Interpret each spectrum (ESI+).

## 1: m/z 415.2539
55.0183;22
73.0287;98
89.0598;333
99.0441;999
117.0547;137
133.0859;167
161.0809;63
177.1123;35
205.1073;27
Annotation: [M+H]+ of C18H38O10, probably Nonaethylene glycol, OCCOCCOCCOCCOCCOCCOCCOCCOCCO. Elutes at 115 s.
Possible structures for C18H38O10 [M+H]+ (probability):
  Nonaethylene glycol, OCCOCCOCCOCCOCCOCCOCCOCCOCCO: 0.73
  something else: 0.27
Peaks:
  73.0287 C3H5O2+
  89.0598 C4H9O2+
  99.0441 C5H7O2+
  117.0547 C5H9O3+
  161.0809 C7H13O4+

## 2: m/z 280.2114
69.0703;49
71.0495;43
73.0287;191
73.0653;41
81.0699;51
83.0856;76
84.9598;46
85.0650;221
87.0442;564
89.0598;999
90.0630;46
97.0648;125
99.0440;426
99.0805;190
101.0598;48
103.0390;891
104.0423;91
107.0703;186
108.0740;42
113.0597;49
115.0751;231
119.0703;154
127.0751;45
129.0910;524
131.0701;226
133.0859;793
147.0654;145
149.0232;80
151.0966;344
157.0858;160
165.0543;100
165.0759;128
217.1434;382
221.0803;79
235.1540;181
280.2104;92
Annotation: C13H30NO5+; most likely C13H26O5 as [M+NH4]+. No structure assigned. Elutes at 116 s.
Peaks:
  69.0703 C5H9+
  71.0495 C4H7O+
  73.0287 C3H5O2+
  73.0653 C4H9O+
  81.0699 C6H9+
  83.0856 C6H11+
  85.0650 C5H9O+
  87.0442 C4H7O2+
  89.0598 C4H9O2+
  97.0648 C6H9O+
  99.0440 C5H7O2+
  99.0805 C6H11O+
  101.0598 C5H9O2+
  103.0390 C4H7O3+
  107.0703 C4H11O3+
  113.0597 C6H9O2+
  115.0751 C6H11O2+
  119.0703 C5H11O3+
  127.0751 C7H11O2+
  129.0910 C7H13O2+
  131.0701 C6H11O3+
  147.0654 C6H11O4+
  151.0966 C6H15O4+
  165.0759 C6H13O5+
  217.1434 C11H21O4+ (C2H9NO lost)
  235.1540 C11H23O5+ (C2H7N lost)
  280.2104 C13H30NO5+ precursor

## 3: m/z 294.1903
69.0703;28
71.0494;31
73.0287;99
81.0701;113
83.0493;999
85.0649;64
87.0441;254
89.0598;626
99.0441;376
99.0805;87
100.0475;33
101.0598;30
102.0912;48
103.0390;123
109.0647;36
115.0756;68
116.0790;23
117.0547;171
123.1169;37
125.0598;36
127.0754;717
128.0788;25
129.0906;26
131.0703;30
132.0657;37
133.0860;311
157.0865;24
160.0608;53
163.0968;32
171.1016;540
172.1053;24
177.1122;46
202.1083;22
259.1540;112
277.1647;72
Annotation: Best ion formula, uncertain: C13H28NO6+. Elutes at 117 s.
Peaks:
  73.0287 C3H5O2+
  81.0701 C6H9+
  83.0493 C5H7O+
  85.0649 C5H9O+
  87.0441 C4H7O2+
  89.0598 C4H9O2+
  99.0441 C5H7O2+
  99.0805 C6H11O+
  102.0912 C5H12NO+
  103.0390 C4H7O3+
  115.0756 C6H11O2+
  117.0547 C5H9O3+
  127.0754 C7H11O2+
  160.0608 C6H10NO4+
  177.1122 C8H17O4+
  259.1540 C13H23O5+ (H2O + NH3 lost)
  277.1647 C13H25O6+ (NH3 lost)

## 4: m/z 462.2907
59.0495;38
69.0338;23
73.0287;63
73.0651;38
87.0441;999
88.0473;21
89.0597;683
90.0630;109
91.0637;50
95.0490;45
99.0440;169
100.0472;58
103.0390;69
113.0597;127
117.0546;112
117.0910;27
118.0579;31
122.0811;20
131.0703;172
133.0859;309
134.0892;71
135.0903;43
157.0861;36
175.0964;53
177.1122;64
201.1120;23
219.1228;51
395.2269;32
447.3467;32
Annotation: C19H44NO11+; most likely C19H40O11 as [M+NH4]+. No structure assigned. Elutes at 117 s.
Possible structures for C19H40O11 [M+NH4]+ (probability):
  COC(O)COCCOCCOCCOCCOCCOCCOCCOCCO: 0.41
  OCCOCCOCCOCCOCCOCCOCCOCCOCCOCO: 0.14
  something else: 0.45
Peaks:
  73.0287 C3H5O2+
  87.0441 C4H7O2+
  89.0597 C4H9O2+
  95.0490 C6H7O+
  99.0440 C5H7O2+
  103.0390 C4H7O3+
  113.0597 C6H9O2+
  117.0546 C5H9O3+
  131.0703 C6H11O3+
  175.0964 C8H15O4+
  177.1122 C8H17O4+
  219.1228 C10H19O5+

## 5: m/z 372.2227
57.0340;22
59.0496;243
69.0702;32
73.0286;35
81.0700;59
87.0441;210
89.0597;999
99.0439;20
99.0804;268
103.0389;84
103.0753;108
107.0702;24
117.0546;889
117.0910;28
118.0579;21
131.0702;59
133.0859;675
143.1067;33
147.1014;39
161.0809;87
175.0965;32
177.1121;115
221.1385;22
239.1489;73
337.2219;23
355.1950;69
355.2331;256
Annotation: [M+NH4]+ of C15H30O9, probably COC(=O)COCCOCCOCCOCCOCCOCCO. Likely class: Carboxylic acids and derivatives. Elutes at 118 s.
Possible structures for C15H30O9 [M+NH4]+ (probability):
  COC(=O)COCCOCCOCCOCCOCCOCCO: 0.70
  O=C(O)CCOCCOCCOCCOCCOCCOCCO: 0.05
  something else: 0.25
Peaks:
  59.0496 C3H7O+
  81.0700 C6H9+
  87.0441 C4H7O2+
  89.0597 C4H9O2+
  99.0804 C6H11O+
  103.0389 C4H7O3+
  103.0753 C5H11O2+
  117.0546 C5H9O3+
  131.0702 C6H11O3+
  161.0809 C7H13O4+
  177.1121 C8H17O4+
  239.1489 C10H23O6+
  355.1950 C15H31O9+ (NH3 lost)

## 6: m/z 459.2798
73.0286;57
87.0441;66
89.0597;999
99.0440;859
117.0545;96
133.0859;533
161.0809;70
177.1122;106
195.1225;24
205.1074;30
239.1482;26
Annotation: [M+H]+ of C20H42O11, probably decaethylene glycol, OCCOCCOCCOCCOCCOCCOCCOCCOCCOCCO. Likely class: Organooxygen compounds. Elutes at 119 s.
Possible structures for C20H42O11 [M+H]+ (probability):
  decaethylene glycol, OCCOCCOCCOCCOCCOCCOCCOCCOCCOCCO: 0.76
  something else: 0.24
Peaks:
  73.0286 C3H5O2+
  87.0441 C4H7O2+
  89.0597 C4H9O2+
  99.0440 C5H7O2+
  117.0545 C5H9O3+
  161.0809 C7H13O4+
  177.1122 C8H17O4+

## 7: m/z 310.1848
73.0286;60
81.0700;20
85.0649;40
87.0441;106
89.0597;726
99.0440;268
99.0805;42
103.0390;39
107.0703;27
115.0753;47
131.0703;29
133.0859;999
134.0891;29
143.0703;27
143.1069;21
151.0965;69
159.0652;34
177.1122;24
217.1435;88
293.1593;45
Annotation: Best ion formula, uncertain: C13H28NO7+. Elutes at 122 s.
Peaks:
  73.0286 C3H5O2+
  85.0649 C5H9O+
  87.0441 C4H7O2+
  89.0597 C4H9O2+
  99.0440 C5H7O2+
  99.0805 C6H11O+
  115.0753 C6H11O2+
  151.0965 C6H15O4+
  217.1435 C11H21O4+ (C2H7NO3 lost)
  293.1593 C13H25O7+ (NH3 lost)

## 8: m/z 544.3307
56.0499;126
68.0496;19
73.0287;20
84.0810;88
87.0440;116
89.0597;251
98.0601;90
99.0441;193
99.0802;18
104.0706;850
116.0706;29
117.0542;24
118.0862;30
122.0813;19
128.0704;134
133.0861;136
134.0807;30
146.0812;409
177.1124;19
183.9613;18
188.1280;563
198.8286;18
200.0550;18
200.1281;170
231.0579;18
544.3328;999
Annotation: Tentative formulas, best first: C28H50NO7S+ (score 0.70, explains 100%). The first would be C28H49NO7S as [M+H]+. Under C28H50NO7S+: fragments: 200.1281 C10H18NO3+, 188.1280 C9H18NO3+, 146.0812 C6H12NO3+, 128.0704 C6H10NO2+, 104.0706 C4H10NO2+, 99.0441 C5H7O2+, 98.0601 C5H8NO+, 87.0440 C4H7O2+, 84.0810 C5H10N+, 56.0499 C3H6N+. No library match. Elutes at 123 s.

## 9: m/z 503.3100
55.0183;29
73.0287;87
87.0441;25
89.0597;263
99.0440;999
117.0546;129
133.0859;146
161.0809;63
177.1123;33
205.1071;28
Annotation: Low-mass fragments fit 117.0546 C5H9O3+, 89.0597 C4H9O2+, 73.0287 C3H5O2+. Tentative formulas, best first: C24H49NaO7P+ (score 0.43, explains 100%); C28H43N2O6+ (score 0.38, explains 97%); C26H48O7P+ (score 0.10, explains 100%). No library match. Elutes at 124 s.

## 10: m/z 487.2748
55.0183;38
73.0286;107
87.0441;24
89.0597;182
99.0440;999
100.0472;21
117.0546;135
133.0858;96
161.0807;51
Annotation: Best ion formula, uncertain: C21H43O12+. This ion alone may not settle the call. Elutes at 125 s.
Peaks:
  73.0286 C3H5O2+
  89.0597 C4H9O2+
  99.0440 C5H7O2+
  117.0546 C5H9O3+
  161.0807 C7H13O4+

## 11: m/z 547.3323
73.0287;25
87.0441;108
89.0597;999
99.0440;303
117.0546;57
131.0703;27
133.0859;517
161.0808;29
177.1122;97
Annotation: [M+H]+ of C24H50O13, probably dodecaethylene glycol, OCCOCCOCCOCCOCCOCCOCCOCCOCCOCCOCCOCCO. Likely class: Organooxygen compounds. Elutes at 126 s.
Possible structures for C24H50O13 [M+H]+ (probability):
  dodecaethylene glycol, OCCOCCOCCOCCOCCOCCOCCOCCOCCOCCOCCOCCO: 0.82
  something else: 0.18
Peaks:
  87.0441 C4H7O2+
  89.0597 C4H9O2+
  99.0440 C5H7O2+
  117.0546 C5H9O3+
  177.1122 C8H17O4+

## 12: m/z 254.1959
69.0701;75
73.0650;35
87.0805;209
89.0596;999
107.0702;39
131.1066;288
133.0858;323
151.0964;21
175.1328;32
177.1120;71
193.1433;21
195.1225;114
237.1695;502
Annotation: [M+NH4]+ of C11H24O5, probably 2-[2-[2-(2-propoxyethoxy)ethoxy]ethoxy]ethanol, CCCOCCOCCOCCOCCO. Likely class: Organooxygen compounds. Elutes at 128 s.
Possible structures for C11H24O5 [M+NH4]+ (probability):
  2-[2-[2-(2-propoxyethoxy)ethoxy]ethoxy]ethanol, CCCOCCOCCOCCOCCO: 0.74
  something else: 0.26
Peaks:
  69.0701 C5H9+
  87.0805 C5H11O+
  89.0596 C4H9O2+
  131.1066 C7H15O2+
  177.1120 C8H17O4+ (C3H11NO lost)
  195.1225 C8H19O5+ (C3H9N lost)
  237.1695 C11H25O5+ (NH3 lost)

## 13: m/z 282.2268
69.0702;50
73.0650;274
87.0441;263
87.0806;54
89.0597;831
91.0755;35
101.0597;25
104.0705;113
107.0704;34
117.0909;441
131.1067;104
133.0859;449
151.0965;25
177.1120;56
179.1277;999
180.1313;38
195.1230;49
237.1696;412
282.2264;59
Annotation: C13H32NO5+; most likely C13H28O5 as [M+NH4]+. No structure assigned. A better scan would help confirm this. Elutes at 128 s.
Peaks:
  69.0702 C5H9+
  73.0650 C4H9O+
  87.0441 C4H7O2+
  87.0806 C5H11O+
  89.0597 C4H9O2+
  117.0909 C6H13O2+
  131.1067 C7H15O2+
  179.1277 C8H19O4+
  195.1230 C8H19O5+ (C5H13N lost)
  237.1696 C11H25O5+ (C2H7N lost)
  282.2264 C13H32NO5+ precursor

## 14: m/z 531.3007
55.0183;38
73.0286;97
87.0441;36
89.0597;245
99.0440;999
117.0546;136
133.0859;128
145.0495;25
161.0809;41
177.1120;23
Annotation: Best ion formula, uncertain: C23H47O13+. Elutes at 129 s.
Peaks:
  73.0286 C3H5O2+
  89.0597 C4H9O2+
  99.0440 C5H7O2+
  117.0546 C5H9O3+
  161.0809 C7H13O4+

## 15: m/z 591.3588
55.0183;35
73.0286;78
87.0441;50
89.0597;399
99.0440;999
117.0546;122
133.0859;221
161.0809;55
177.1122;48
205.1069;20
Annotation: Tentatively HO-PEG13-OH, OCCOCCOCCOCCOCCOCCOCCOCCOCCOCCOCCOCCOCCO or a related isomer (C26H54O14, [M+H]+). Elutes at 130 s.
Possible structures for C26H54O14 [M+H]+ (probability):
  HO-PEG13-OH, OCCOCCOCCOCCOCCOCCOCCOCCOCCOCCOCCOCCOCCO: 0.39
  something else: 0.61
Peaks:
  73.0286 C3H5O2+
  87.0441 C4H7O2+
  89.0597 C4H9O2+
  99.0440 C5H7O2+
  117.0546 C5H9O3+
  161.0809 C7H13O4+
  177.1122 C8H17O4+

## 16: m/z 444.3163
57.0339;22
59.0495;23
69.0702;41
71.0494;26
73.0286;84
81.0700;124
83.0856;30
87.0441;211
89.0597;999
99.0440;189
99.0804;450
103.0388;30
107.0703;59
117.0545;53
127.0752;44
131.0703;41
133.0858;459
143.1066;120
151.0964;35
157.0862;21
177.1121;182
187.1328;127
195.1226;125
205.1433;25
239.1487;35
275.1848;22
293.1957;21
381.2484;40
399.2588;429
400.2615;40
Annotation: C20H46NO9+; most likely C20H42O9 as [M+NH4]+. No structure assigned. Elutes at 130 s.
Peaks:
  69.0702 C5H9+
  73.0286 C3H5O2+
  81.0700 C6H9+
  87.0441 C4H7O2+
  89.0597 C4H9O2+
  99.0440 C5H7O2+
  99.0804 C6H11O+
  107.0703 C4H11O3+
  117.0545 C5H9O3+
  127.0752 C7H11O2+
  131.0703 C6H11O3+
  143.1066 C8H15O2+
  177.1121 C8H17O4+
  187.1328 C10H19O3+
  195.1226 C8H19O5+
  381.2484 C18H37O8+ (C2H9NO lost)
  399.2588 C18H39O9+ (C2H7N lost)

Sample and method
Source given for the study: environmental samples
MS platform: Q Exactive
Preparation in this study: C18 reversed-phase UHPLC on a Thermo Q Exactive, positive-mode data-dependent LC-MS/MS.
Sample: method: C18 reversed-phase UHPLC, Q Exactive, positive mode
Dataset: EMP 500 Metabolomics
Keywords: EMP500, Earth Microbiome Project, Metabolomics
